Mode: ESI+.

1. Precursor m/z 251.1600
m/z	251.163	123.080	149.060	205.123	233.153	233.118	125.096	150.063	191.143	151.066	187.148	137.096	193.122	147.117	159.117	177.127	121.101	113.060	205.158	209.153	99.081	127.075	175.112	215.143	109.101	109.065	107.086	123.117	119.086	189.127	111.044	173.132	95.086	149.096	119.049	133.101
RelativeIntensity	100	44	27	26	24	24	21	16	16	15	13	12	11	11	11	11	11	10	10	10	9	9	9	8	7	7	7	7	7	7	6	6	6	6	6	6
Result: Low-mass fragments fit 123.117 C9H15+, 109.101 C8H13+, 95.086 C7H11+. It comes off at 6.4 min.

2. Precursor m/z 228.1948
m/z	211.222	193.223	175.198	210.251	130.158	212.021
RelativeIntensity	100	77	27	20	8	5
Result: The ion is C13H26NO2+. This scan alone may not settle the call. Much of the strong signal is not assigned to this ion. It comes off at 6.3 min.

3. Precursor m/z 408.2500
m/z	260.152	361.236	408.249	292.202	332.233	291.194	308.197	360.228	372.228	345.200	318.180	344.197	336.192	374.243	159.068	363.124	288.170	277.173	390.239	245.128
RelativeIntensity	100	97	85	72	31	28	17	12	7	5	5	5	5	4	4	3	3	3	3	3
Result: Candidate ion formulas, none certain: C19H39NO6P+ (score 0.69, explains 90%); C21H34N3O5+ (score 0.13, explains 90%). Top candidate: [M+H]+ of C19H38NO6P. Assuming C19H39NO6P+: fragments: 372.228 C19H35NO4P+, 360.228 C18H35NO4P+, 344.197 C17H31NO4P+, 336.192 C15H31NO5P+, 332.233 C17H35NO3P+, 318.180 C15H29NO4P+, 308.197 C14H31NO4P+, 292.202 C14H31NO3P+, 291.194 C18H27O3+. It comes off at 6.8 min.

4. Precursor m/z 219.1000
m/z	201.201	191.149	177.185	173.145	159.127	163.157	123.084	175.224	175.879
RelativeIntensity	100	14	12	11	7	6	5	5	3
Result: The ion is C13H15O3+. This scan alone may not settle the call. Much of the strong signal is not assigned to this ion. It comes off at 6.4 min.

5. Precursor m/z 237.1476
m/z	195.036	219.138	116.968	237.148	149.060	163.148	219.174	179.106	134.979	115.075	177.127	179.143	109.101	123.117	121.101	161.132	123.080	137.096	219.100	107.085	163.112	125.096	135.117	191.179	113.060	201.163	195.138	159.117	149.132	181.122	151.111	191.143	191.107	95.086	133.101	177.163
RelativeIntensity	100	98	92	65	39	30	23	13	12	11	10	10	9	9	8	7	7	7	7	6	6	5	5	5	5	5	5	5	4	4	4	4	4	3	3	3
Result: Ion C14H21O3+, likely [M+H]+ of C14H20O3; structure open. It comes off at 6.4 min.

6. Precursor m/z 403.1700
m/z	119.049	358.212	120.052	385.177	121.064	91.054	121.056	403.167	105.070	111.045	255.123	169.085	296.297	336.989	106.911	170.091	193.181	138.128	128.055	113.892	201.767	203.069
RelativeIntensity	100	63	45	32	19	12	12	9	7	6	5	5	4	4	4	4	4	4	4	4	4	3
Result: Low-mass fragments fit 111.045 C6H7O2+, 105.070 C8H9+, 91.054 C7H7+. It comes off at 6.5 min.

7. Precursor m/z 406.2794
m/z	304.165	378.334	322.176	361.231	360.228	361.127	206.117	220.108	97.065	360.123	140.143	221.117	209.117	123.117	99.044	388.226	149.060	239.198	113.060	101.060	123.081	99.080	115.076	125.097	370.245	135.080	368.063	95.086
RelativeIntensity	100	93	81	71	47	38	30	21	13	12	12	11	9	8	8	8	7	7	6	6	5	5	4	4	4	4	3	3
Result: Low-mass fragments fit 140.143 C9H18N+, 123.117 C9H15+. It comes off at 6.8 min.

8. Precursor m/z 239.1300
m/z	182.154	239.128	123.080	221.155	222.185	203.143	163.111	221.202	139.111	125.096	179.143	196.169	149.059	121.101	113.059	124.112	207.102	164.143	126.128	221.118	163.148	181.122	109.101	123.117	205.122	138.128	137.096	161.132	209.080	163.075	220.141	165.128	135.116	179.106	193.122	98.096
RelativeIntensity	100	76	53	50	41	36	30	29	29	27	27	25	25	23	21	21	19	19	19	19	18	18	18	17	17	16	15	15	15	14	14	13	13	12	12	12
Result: Low-mass fragments fit 163.148 C12H19+, 161.132 C12H17+, 138.128 C9H16N+, 126.128 C8H16N+, 124.112 C8H14N+, 123.117 C9H15+, 121.101 C9H13+, 109.101 C8H13+, 98.096 C6H12N+. It comes off at 6.6 min.

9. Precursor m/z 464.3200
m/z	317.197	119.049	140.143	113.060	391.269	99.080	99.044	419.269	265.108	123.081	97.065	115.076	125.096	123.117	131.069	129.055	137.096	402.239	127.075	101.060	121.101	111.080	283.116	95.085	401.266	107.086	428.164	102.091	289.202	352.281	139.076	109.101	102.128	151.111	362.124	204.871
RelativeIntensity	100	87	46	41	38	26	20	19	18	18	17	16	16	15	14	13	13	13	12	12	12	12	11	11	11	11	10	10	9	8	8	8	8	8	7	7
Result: Low-mass fragments fit 140.143 C9H18N+, 123.117 C9H15+, 121.101 C9H13+, 109.101 C8H13+, 107.086 C8H11+, 102.128 C6H16N+, 95.085 C7H11+. Candidate ion formulas, none certain: C23H46NO8+ (score 0.39, explains 88%). It comes off at 6.7 min.

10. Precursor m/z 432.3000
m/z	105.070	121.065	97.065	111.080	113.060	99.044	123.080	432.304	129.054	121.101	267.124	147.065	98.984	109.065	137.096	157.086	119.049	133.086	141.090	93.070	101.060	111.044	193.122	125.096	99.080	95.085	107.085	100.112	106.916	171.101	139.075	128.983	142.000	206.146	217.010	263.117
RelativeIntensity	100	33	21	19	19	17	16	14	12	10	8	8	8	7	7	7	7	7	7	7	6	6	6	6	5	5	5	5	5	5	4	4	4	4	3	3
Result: Low-mass fragments fit 121.101 C9H13+, 107.085 C8H11+, 105.070 C8H9+, 100.112 C6H14N+, 95.085 C7H11+, 93.070 C7H9+. It comes off at 6.3 min.

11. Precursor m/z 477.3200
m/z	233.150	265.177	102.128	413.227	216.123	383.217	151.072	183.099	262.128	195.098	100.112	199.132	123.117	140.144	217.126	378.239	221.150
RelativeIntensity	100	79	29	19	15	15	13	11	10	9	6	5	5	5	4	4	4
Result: Low-mass fragments fit 102.128 C6H16N+, 100.112 C6H14N+. It comes off at 6.4 min.

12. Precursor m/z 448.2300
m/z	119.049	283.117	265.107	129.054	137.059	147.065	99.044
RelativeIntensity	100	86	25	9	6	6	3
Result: Candidate ion formulas, none certain: C24H34NO7+ (score 0.30, explains 87%); C22H35NNaO7+ (score 0.18, explains 91%). It comes off at 6.6 min.

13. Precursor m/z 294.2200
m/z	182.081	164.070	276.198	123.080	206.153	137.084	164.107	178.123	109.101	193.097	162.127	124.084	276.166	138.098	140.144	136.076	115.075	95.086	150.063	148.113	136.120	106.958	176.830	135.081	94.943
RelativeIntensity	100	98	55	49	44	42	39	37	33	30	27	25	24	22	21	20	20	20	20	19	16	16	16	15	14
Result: Low-mass fragments fit 148.113 C10H14N+, 140.144 C9H18N+, 109.101 C8H13+, 95.086 C7H11+. It comes off at 6.9 min.

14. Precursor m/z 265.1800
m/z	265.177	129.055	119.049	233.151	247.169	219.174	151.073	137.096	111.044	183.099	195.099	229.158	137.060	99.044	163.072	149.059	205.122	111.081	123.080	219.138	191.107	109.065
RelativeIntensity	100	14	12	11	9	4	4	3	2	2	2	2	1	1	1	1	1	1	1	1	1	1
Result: Mass differences fit H2O to 247.169, CH2O2 to 219.174. It comes off at 6.6 min.

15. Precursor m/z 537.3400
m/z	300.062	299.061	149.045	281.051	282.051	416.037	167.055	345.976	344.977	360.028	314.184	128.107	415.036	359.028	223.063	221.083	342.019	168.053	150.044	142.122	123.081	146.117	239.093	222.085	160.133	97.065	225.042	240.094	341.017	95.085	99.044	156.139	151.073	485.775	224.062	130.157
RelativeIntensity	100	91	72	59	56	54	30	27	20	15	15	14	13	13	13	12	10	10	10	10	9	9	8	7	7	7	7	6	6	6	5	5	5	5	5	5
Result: Low-mass fragments fit 156.139 C9H18NO+, 95.085 C7H11+. It comes off at 6.3 min.

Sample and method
Organism or sample type: Homo sapiens
MS platform: LTQ Orbitrap Velos
Preparation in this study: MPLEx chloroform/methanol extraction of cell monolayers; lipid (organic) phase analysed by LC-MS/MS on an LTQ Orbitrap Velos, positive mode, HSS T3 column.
Treatment: mock infection
Time: 48 h
Method: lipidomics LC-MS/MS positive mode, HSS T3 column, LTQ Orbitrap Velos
Material: primary human airway epithelial cells
Dataset: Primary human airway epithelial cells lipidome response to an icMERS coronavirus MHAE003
